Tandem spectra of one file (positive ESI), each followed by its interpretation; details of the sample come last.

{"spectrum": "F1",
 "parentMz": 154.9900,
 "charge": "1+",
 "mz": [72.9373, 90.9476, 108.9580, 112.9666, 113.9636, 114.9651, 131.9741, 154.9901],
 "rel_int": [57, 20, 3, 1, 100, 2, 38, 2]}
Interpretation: Likely inorganic or metal-containing ion. Retention time: 3 s.

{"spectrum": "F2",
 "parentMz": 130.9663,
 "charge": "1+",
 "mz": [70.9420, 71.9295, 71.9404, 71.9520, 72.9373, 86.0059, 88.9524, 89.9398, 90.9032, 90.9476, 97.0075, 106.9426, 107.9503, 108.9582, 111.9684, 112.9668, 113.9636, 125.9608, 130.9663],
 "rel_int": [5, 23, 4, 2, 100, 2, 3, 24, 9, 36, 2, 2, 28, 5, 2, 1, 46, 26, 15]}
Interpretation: Likely inorganic or metal-containing ion. Retention time: 3 s.

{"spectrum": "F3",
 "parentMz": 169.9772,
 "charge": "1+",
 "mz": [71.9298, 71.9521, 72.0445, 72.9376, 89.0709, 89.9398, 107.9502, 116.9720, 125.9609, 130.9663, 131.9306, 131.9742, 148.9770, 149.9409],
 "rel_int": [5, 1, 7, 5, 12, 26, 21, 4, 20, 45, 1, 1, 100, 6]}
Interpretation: Likely inorganic or metal-containing ion. Retention time: 4 s.

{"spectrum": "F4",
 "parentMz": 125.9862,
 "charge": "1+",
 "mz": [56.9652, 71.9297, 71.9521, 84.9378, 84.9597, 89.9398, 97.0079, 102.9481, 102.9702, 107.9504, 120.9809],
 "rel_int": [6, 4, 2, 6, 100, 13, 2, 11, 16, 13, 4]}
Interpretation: Likely inorganic or metal-containing ion. Retention time: 4 s.

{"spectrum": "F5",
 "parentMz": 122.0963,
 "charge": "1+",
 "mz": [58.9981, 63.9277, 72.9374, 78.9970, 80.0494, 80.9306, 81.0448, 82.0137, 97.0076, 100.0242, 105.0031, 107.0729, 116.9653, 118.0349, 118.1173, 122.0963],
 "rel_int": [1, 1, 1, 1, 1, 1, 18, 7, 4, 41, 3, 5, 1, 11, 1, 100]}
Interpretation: Ion C8H12N+, likely [M+H]+ of C8H11N; structure open. Retention time: 14 s.

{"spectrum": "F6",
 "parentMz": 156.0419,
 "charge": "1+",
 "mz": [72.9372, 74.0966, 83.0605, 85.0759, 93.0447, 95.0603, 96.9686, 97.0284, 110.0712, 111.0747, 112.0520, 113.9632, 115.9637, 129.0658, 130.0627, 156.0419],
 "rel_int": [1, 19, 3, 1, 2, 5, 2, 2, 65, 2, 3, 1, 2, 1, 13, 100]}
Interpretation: Likely inorganic or metal-containing ion. A better scan would help confirm this. Retention time: 14 s.

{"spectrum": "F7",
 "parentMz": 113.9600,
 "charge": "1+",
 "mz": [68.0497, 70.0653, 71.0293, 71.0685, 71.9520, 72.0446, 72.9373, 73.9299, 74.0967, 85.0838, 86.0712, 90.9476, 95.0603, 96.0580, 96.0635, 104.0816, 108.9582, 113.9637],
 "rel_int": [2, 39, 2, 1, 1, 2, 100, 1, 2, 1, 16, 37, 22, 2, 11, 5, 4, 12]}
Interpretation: Likely inorganic or metal-containing ion. A better scan would help confirm this. Retention time: 14 s.

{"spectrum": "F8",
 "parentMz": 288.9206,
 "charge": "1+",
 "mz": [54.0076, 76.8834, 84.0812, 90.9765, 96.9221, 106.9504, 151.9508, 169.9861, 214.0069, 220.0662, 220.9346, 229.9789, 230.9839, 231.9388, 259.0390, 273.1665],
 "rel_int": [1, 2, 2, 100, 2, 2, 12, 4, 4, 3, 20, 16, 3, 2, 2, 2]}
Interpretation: Likely inorganic or metal-containing ion. Retention time: 14 s.

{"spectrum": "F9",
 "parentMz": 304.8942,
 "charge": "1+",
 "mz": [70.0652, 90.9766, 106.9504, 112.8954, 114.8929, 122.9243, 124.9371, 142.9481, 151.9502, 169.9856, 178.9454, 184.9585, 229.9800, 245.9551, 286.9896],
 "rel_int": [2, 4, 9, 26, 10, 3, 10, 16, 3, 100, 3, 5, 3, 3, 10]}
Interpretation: Likely inorganic or metal-containing ion. Retention time: 15 s.

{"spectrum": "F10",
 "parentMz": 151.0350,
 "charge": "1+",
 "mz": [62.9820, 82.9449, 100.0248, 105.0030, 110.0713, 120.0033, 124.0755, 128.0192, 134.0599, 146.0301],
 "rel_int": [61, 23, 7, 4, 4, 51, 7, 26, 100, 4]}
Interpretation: Reads as magnesium adduct ion (MgC5H7N2O2+). Retention time: 15 s.

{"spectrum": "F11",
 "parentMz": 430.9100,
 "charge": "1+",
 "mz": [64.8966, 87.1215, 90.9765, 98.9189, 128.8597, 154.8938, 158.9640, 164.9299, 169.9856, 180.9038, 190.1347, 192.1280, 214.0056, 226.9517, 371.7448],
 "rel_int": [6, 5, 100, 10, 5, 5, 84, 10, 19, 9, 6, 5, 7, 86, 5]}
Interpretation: Likely inorganic or metal-containing ion. Retention time: 15 s.

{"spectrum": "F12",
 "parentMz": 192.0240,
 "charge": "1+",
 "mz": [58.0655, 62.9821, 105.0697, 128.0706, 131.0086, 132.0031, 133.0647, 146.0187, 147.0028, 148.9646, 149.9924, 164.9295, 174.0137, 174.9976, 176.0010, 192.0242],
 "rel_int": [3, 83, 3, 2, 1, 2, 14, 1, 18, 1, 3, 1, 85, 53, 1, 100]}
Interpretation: Precursor loses NH3 to 174.9976, H2O to 174.0137, CH3NO to 147.0028, C5H7NO3 to 62.9821. Retention time: 16 s.

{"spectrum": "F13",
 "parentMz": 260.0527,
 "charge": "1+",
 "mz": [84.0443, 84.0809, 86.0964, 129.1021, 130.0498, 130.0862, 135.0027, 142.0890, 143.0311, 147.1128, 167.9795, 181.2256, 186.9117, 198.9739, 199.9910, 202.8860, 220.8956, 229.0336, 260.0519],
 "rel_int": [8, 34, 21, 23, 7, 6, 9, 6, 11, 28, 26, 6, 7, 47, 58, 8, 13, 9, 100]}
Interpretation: Tentative composition C11H11NNaO5+. Another ion of the same compound would help confirm this. Retention time: 17 s.

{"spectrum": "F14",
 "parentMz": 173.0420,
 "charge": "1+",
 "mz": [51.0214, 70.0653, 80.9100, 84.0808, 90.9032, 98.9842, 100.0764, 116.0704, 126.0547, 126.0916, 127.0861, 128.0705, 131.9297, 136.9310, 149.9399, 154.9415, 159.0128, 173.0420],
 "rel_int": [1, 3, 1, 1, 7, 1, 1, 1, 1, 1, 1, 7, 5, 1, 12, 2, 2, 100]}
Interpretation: No confident match or formula. Retention time: 18 s.

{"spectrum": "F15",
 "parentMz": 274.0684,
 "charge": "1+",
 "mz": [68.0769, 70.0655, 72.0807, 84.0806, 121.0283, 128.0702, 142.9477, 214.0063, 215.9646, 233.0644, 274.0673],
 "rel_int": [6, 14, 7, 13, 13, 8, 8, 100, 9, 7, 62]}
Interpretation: Tentative composition C9H17KNO6+. Another ion of the same compound would help confirm this. Retention time: 18 s.

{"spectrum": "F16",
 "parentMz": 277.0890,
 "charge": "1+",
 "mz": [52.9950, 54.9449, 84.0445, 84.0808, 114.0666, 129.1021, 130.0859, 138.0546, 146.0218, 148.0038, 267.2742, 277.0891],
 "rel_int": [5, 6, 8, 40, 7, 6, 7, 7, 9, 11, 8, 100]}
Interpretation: By mass alone: 138.0546 C7H8NO2+, 130.0859 C6H12NO2+, 129.1021 C6H13N2O+, 84.0808 C5H10N+, 84.0445 C4H6NO+. Retention time: 19 s.

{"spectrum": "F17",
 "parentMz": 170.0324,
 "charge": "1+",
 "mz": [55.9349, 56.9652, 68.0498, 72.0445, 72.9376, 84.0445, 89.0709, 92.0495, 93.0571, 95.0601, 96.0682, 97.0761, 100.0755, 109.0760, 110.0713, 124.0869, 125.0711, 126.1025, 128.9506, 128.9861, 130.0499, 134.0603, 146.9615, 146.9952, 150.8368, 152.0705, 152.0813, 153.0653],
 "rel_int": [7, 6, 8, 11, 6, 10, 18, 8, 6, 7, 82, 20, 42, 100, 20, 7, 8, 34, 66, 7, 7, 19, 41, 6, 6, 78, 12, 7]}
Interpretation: Likely inorganic or metal-containing ion. A better scan would help confirm this. Retention time: 20 s.

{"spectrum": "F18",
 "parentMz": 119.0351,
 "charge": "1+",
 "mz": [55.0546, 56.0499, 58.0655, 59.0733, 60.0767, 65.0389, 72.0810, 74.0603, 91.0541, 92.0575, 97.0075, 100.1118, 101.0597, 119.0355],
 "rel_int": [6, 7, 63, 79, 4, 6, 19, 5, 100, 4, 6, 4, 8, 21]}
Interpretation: Ion formula C5H3N4+; adduct and structure open. Another ion of the same compound would help confirm this. Retention time: 20 s.

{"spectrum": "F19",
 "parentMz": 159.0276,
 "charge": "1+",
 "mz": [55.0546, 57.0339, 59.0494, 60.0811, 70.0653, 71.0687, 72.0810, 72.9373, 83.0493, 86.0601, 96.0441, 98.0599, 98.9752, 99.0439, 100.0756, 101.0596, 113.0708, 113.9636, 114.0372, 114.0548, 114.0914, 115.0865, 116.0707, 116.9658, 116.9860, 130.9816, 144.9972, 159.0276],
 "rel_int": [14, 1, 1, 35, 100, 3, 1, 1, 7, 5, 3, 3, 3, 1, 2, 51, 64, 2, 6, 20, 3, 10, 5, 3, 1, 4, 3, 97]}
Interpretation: Tentative composition C5H4N4NaO+. May be an in-source fragment. Some main peaks are unassigned, so the spectrum may be mixed. Retention time: 20 s.

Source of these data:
Source: Rattus
MS platform: Q Exactive
Preparation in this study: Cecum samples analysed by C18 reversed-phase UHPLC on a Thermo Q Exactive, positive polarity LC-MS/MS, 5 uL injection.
Material: cecum
Method: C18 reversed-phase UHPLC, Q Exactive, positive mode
Title: SEED - Rat Cecum
Repository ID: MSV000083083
